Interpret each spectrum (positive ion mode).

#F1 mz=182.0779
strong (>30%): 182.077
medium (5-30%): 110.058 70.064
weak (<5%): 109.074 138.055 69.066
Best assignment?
Best ion formula, uncertain: C7H13NNaO3+. Estimated probability 0.89.
Peaks:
- 70.064: C4H8N+
- 110.058: C4H9NNaO+ loss of C3H4O2
- 182.077: C7H13NNaO3+ precursor
Candidates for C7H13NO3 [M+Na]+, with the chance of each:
- ethyl 2-hydroxyiminopentanoate, CCCC(=NO)C(=O)OCC 0.18
- other 0.82

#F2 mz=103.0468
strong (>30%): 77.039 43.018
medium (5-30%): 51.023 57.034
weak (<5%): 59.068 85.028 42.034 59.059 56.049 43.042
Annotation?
Unknown.

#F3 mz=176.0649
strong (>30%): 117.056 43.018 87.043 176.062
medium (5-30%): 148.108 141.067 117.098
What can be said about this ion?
Candidate ion formulas, none certain: C5H10N3O4+ 0.21. Low-mass fragments fit 43.018 C2H3O+.

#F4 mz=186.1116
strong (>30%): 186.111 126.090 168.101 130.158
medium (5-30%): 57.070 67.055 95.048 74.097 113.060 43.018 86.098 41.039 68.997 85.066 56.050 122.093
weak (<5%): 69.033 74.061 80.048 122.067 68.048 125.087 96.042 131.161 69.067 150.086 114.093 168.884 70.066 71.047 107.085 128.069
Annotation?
Ion C9H16NO3+, likely [M+H]+ of C9H15NO3; structure open. Estimated probability 0.86.
Peaks:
- 41.039: C3H5+
- 43.018: C2H3O+
- 56.050: C3H6N+
- 57.070: C4H9+
- 67.055: C5H7+
- 68.048: C4H6N+
- 68.997: C3HO2+
- 69.033: C4H5O+
- 74.061: C3H8NO+
- 74.097: C4H12N+
- 80.048: C5H6N+
- 85.066: C5H9O+
- 86.098: C5H12N+
- 95.048: C6H7O+ loss of C3H9NO2
- 113.060: C6H9O2+ loss of C3H7NO
- 126.090: C7H12NO+ loss of C2H4O2
- 168.101: C9H14NO2+ loss of H2O
- 186.111: C9H16NO3+ precursor
Candidates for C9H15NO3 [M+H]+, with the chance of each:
- Ecgonine, CN1C2CCC1C(C(=O)O)C(O)C2 0.11
- other 0.89

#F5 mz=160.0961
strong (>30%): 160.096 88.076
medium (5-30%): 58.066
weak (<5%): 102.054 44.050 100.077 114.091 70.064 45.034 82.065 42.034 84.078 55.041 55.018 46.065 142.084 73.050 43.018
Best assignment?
[M+H]+ of C7H13NO3; best candidate, uncertain: Betonicine, C[N+]1(C)CC(O)CC1C(=O)[O-]. Estimated probability 0.68.
Peaks:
- 44.050: C2H6N+
- 58.066: C3H8N+
- 70.064: C4H8N+ loss of C3H6O3
- 88.076: C4H10NO+ loss of C3H4O2
- 100.077: C5H10NO+ loss of C2H4O2
- 102.054: C4H8NO2+ loss of C3H6O
- 114.091: C6H12NO+ loss of CH2O2
- 160.096: C7H14NO3+ precursor
Candidates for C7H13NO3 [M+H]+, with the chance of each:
- Betonicine, C[N+]1(C)CC(O)CC1C(=O)[O-] 0.68
- other 0.32

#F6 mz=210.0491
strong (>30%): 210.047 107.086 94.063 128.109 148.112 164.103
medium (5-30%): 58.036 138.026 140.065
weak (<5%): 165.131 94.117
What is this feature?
Not annotated.

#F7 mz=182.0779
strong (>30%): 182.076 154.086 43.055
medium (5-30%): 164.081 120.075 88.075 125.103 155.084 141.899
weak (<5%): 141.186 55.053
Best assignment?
Low-mass fragments fit 88.075 C4H10NO+, 43.055 C3H7+.

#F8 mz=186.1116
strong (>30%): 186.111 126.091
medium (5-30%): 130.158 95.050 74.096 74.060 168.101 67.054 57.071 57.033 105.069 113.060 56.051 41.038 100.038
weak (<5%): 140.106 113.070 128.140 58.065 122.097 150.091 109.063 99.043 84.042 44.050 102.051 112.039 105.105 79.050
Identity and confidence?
Ion C9H16NO3+, likely [M+H]+ of C9H15NO3; structure open. Estimated probability 0.85.
Peaks:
- 41.038: C3H5+
- 56.051: C3H6N+
- 57.033: C3H5O+
- 57.071: C4H9+
- 58.065: C3H8N+
- 67.054: C5H7+
- 74.060: C3H8NO+
- 74.096: C4H12N+
- 95.050: C6H7O+ loss of C3H9NO2
- 99.043: C5H7O2+ loss of C4H9NO
- 100.038: C4H6NO2+ loss of C5H10O
- 105.069: C8H9+ loss of CH7NO3
- 109.063: C7H9O+ loss of C2H7NO2
- 113.060: C6H9O2+ loss of C3H7NO
- 122.097: C8H12N+ loss of CH2O2 + H2O
- 126.091: C7H12NO+ loss of C2H4O2
- 140.106: C8H14NO+ loss of CH2O2
- 150.091: C9H12NO+ loss of 2 H2O
- 168.101: C9H14NO2+ loss of H2O
- 186.111: C9H16NO3+ precursor
Candidates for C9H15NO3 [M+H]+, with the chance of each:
- Ecgonine, CN1C2CCC1C(C(=O)O)C(O)C2 0.11
- other 0.89

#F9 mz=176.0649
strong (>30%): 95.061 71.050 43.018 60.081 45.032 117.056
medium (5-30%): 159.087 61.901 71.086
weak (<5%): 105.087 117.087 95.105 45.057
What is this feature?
Candidate ion formulas, none certain: C5H10N3O4+ 0.18. Low-mass fragments fit 45.032 C2H5O+.

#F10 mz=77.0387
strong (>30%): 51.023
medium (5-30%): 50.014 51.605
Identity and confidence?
Best ion formula, uncertain: C6H5+. Estimated probability 0.89.
Peaks:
- 51.023: C4H3+ loss of C2H2

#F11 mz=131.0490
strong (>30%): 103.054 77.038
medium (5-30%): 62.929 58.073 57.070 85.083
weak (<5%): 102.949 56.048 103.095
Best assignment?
Ion C9H7O+, likely [M+H]+ of C9H6O; structure open. Estimated probability 0.90.
Peaks:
- 77.038: C6H5+ loss of C3H2O
- 103.054: C8H7+ loss of CO

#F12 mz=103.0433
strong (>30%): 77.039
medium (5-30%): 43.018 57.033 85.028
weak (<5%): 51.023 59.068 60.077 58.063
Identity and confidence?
Unknown.

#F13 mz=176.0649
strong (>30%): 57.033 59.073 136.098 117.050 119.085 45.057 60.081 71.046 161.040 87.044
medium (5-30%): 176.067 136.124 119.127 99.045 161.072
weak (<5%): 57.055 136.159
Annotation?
Not annotated.

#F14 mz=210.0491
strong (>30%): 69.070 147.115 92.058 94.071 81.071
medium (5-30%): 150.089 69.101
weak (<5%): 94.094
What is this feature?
Unassigned.

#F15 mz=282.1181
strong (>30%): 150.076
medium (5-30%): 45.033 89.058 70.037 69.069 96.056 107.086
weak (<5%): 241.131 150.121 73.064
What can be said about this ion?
Best ion formula, uncertain: C11H16N5O4+. Likely class: Purine nucleosides. Estimated probability 0.88.
Peaks:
- 45.033: C2H5O+
- 69.069: C5H9+
- 96.056: C4H6N3+
- 107.086: C8H11+

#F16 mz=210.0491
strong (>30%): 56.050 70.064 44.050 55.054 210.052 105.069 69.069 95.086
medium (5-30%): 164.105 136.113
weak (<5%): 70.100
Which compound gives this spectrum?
Low-mass fragments fit 70.064 C4H8N+, 69.069 C5H9+, 56.050 C3H6N+, 55.054 C4H7+, 44.050 C2H6N+. Commonly read as 70.064 (proline immonium), though other structures fit.

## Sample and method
Source: Homo sapiens
Mass spectrometer: 6545 Q-TOF LC/MS
Title: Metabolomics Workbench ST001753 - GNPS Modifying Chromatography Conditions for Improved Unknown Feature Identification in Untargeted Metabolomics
